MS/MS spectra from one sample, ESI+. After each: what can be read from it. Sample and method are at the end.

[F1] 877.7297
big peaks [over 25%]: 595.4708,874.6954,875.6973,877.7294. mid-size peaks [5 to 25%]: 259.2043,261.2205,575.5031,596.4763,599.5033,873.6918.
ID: Fragment formulas: 599.5033 C39H67O4+, 595.4708 C39H63O4+, 261.2205 C18H29O+. Ion formula C57H97O6+; adduct and structure open. Eluted at 10.0 min.

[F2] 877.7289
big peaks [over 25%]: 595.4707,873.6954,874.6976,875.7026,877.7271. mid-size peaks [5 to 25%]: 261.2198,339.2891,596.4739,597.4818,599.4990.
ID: Fragment formulas: 599.4990 C39H67O4+, 597.4818 C39H65O4+, 595.4707 C39H63O4+, 339.2891 C21H39O3+. Ion formula C57H97O6+; adduct and structure open. Eluted at 9.5 min.

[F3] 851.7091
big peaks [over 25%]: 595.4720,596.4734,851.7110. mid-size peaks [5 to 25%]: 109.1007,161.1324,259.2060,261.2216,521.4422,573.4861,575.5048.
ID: Assigned ions: 595.4720 C39H63O4+, 573.4861 C37H65O4+, 259.2060 C18H27O+, 161.1324 C12H17+. Best ion formula, uncertain: C55H95O6+. Eluted at 9.7 min.

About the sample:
MS platform: maXis
This injection: run type: blank; method: C18 reverse phase UHPLC, maXis Impact HD, ESI positive, LC-MS/MS
Study: GFOP - Food - Italy - Italy plate1
